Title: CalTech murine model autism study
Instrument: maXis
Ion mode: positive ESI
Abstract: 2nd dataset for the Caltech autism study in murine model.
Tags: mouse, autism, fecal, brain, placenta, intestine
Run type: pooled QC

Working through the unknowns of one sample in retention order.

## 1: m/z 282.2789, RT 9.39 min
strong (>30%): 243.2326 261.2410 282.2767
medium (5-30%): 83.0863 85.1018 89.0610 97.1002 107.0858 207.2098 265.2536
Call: Mass differences fit NH3 to 265.2536. Fragments with one fitting formula: 85.1018 C6H13+, 83.0863 C6H11+.

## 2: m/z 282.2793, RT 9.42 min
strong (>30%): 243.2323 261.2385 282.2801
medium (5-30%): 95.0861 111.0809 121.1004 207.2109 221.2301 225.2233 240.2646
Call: Ion formula probably C18H36NO+. Much of the strong signal is not assigned to this ion.

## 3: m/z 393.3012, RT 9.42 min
strong (>30%): 123.0442 [C7H7O2+] 361.2728 [C23H37O3+ loss of CH4O] 375.3261 393.3013 [precursor]
medium (5-30%): 124.0496 195.1262 333.2773 [C22H37O2+ loss of C2H4O2] 362.2796
weak (<5%): 137.0592 [C8H9O2+] 376.3340
Call: The ion is C24H41O4+. A better scan would help confirm this.
Chance of each structure for C24H40O4 [M+H]+: Muqubilin, CC(=CCCC1(C)CCC(C(C)C(=O)O)OO1)CCC1=C(C)CCCC1(C)C (12%) | other (88%)

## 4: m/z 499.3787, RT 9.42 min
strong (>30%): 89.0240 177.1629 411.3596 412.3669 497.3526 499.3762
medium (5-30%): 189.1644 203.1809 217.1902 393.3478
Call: Ion formula probably C32H51O4+.

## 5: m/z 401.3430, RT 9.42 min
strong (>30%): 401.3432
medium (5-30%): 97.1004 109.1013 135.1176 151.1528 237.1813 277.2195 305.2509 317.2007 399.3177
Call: The ion is C27H45O2+. A better scan would help confirm this.

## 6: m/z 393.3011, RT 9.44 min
strong (>30%): 123.0438 [C7H7O2+] 361.2722 [C23H37O3+ loss of CH4O] 393.3006 [precursor]
medium (5-30%): 95.0860 [C7H11+] 163.0759 [C10H11O2+] 195.1211 333.2714 362.2758 375.3195 376.3348
Call: Ion formula probably C24H41O4+. A better scan would help confirm this.
Chance of each structure for C24H40O4 [M+H]+: Muqubilin, CC(=CCCC1(C)CCC(C(C)C(=O)O)OO1)CCC1=C(C)CCCC1(C)C (12%) | other (88%)

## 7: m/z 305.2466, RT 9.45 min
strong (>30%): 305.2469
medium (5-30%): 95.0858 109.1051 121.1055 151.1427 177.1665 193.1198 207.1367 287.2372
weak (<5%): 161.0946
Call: The ion is C20H33O2+.

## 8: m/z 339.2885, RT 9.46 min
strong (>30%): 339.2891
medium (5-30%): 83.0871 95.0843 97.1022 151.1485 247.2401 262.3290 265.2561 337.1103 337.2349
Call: Ion formula probably C21H39O3+.

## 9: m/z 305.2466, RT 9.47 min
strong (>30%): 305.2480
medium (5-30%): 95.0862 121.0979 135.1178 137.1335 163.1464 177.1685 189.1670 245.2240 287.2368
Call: The ion is C20H33O2+.

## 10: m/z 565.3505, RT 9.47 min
strong (>30%): 145.0853 [C7H13O3+]
medium (5-30%): 146.0887 155.0085 281.0777 [C10H18O7P+] 547.3373 [C28H52O8P+ loss of H2O]
weak (<5%): 548.3413
Call: C28H54O9P+; most likely C28H53O9P as [M+H]+. No structure assigned.

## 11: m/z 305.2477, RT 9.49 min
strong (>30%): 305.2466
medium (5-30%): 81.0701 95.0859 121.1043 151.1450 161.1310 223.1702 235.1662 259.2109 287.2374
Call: The ion is C20H33O2+.

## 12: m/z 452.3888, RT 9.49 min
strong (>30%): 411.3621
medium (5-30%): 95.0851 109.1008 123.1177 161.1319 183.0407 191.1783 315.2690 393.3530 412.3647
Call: Ranked ion formulas (unconfirmed): C31H50NO+ (score 0.69, explains 51%). The first would be C31H49NO as [M+H]+. Assuming C31H50NO+: fragments: 411.3621 C29H47O+, 393.3530 C29H45+, 315.2690 C22H35O+, 161.1319 C12H17+, 123.1177 C9H15+, 109.1008 C8H13+, 95.0851 C7H11+.

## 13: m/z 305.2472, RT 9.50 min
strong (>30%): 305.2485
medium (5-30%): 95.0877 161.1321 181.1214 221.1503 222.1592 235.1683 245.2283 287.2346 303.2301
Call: The ion is C20H33O2+.

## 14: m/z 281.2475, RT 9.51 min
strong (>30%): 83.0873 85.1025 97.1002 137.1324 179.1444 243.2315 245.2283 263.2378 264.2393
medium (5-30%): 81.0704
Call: The ion is C18H33O2+.

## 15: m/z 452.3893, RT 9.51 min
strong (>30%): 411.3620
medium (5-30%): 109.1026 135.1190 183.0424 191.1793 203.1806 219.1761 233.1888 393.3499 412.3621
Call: Ranked ion formulas (unconfirmed): C31H50NO+ (score 0.60, explains 41%). The first would be C31H49NO as [M+H]+. Assuming C31H50NO+: fragment formulas: 411.3620 C29H47O+, 393.3499 C29H45+, 191.1793 C14H23+.

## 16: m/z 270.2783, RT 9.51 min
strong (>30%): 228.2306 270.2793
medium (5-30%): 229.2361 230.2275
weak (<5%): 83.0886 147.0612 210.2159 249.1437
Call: The ion is C17H36NO+. A better scan would help confirm this.

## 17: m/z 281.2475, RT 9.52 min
strong (>30%): 97.1019 [C7H13+] 245.2265 [C18H29+ loss of 2 H2O] 263.2369 [C18H31O+ loss of H2O] 281.2457 [precursor]
medium (5-30%): 83.0854 [C6H11+] 95.0859 [C7H11+] 111.1175 [C8H15+] 161.1313 165.1664 246.2299
Call: C18H33O2+; most likely C18H32O2 as [M+H]+. No structure assigned.

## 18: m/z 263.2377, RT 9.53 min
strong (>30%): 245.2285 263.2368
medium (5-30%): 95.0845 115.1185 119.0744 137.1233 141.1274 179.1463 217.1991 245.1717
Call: Ion formula probably C18H31O+.

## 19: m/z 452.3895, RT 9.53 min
strong (>30%): 191.1798 [C14H23+] 411.3628 [C29H47O+ loss of C2H3N]
medium (5-30%): 95.0854 [C7H11+] 135.1167 [C10H15+] 169.0252 177.1637 [C13H21+] 341.3088 [C24H39N+•] 393.3538 412.3636 450.2977
Call: Ion formula probably C31H50NO+. This ion alone may not settle the call.

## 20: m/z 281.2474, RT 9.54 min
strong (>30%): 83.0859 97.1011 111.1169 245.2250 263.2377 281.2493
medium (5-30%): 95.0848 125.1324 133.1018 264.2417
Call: Mass differences fit H2O to 263.2377. Fragments with one fitting formula: 125.1324 C9H17+, 111.1169 C8H15+, 97.1011 C7H13+, 95.0848 C7H11+, 83.0859 C6H11+.

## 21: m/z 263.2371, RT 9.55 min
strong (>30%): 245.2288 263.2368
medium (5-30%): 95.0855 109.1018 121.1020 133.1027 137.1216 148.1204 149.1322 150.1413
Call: The ion is C18H31O+.

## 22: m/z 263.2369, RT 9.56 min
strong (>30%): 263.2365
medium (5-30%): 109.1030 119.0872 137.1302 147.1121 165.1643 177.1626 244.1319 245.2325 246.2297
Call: The ion is C18H31O+.

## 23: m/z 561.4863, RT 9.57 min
strong (>30%): 145.0864 [C7H13O3+] 263.2363 [C18H31O+]
medium (5-30%): 83.0866 97.1016 [C7H13+] 111.1167 [C8H15+] 155.0096 245.2267 [C18H29+] 281.0750 281.2469 [C18H33O2+] 561.4857 [precursor]
Call: The ion is C36H65O4+. A better scan would help confirm this.

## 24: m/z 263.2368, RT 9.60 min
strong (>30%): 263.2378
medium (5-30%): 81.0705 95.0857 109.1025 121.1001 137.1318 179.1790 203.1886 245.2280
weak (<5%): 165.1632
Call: The ion is C18H31O+.

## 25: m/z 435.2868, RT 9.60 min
strong (>30%): 169.0257 [C4H10O5P+]
medium (5-30%): 109.1006 [C8H13+] 112.9999 [CH6O4P+] 185.0209 [C4H10O6P+] 187.0355 435.2867 [precursor]
weak (<5%): 83.0869 323.2913 433.3287
Call: C22H44O6P+; most likely C22H43O6P as [M+H]+. No structure assigned. A better scan would help confirm this.
Chance of each structure for C22H43O6P [M+H]+: CCCCCCCCC=CCCCCCCC=COCC(O)COP(=O)(O)OC (in silico) (13%) | other (87%)

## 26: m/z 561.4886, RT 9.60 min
strong (>30%): 145.0865 [C7H13O3+] 245.2262 [C18H29+] 263.2372 [C18H31O+] 281.2459 561.4874 [precursor]
medium (5-30%): 83.0851 [C6H11+] 97.1008 [C7H13+] 111.1178 [C8H15+] 193.1579 [C13H21O+] 559.3883
Call: The ion is C36H65O4+. A better scan would help confirm this.

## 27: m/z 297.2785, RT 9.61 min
strong (>30%): 247.2422 [C18H31+ loss of CH6O2] 265.2527 [C18H33O+ loss of CH4O] 297.2777 [precursor]
medium (5-30%): 83.0858 [C6H11+] 97.1011 [C7H13+] 111.1181 135.1163 [C10H15+] 149.1340 248.2465 266.2556
Call: Likely the lipid FA 18:1 methyl ester (C19H36O2, [M+H]+).

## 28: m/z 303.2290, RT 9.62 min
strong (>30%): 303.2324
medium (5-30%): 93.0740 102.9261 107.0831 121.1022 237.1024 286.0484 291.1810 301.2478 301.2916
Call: Unknown.

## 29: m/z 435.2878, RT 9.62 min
strong (>30%): 169.0257 [C4H10O5P+] 187.0375 [C4H12O6P+]
medium (5-30%): 109.1019 [C8H13+] 113.0011 123.1196 177.0925 185.0206 [C4H10O6P+] 305.2826 [C21H37O+] 435.2862 [precursor]
weak (<5%): 170.0305
Call: C22H44O6P+; most likely C22H43O6P as [M+H]+. No structure assigned. A better scan would help confirm this.
Chance of each structure for C22H43O6P [M+H]+: CCCCCCCCC=CCCCCCCC=COCC(O)COP(=O)(O)OC (in silico) (11%) | other (89%)

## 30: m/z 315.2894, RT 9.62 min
strong (>30%): 247.2418 [C18H31+ loss of CH8O3] 265.2536 [C18H33O+ loss of CH6O2] 297.2782 [C19H37O2+ loss of H2O]
medium (5-30%): 83.0858 [C6H11+] 95.0853 [C7H11+] 97.0639 [C6H9O+] 97.1011 [C7H13+] 111.1165 [C8H15+] 135.1163 [C10H15+] 298.2818
Call: Tentatively methyl 11-hydroxyoctadecanoate, CCCCCCCC(O)CCCCCCCCCC(=O)OC or a related isomer (C19H38O3, [M+H]+). Likely class: Fatty Acyls.
Chance of each structure for C19H38O3 [M+H]+: methyl 10-hydroxyoctadecanoate, CCCCCCCCC(O)CCCCCCCCC(=O)OC (15%) | methyl 11-hydroxyoctadecanoate, CCCCCCCC(O)CCCCCCCCCC(=O)OC (11%) | Methyl 12-hydroxyoctadecanoate, CCCCCCC(O)CCCCCCCCCCC(=O)OC (9%) | methyl 13-hydroxyoctadecanoate, CCCCCC(O)CCCCCCCCCCCC(=O)OC (9%) | methyl (9R)-9-hydroxyoctadecanoate, CCCCCCCCCC(O)CCCCCCCC(=O)OC (9%) | other (47%)
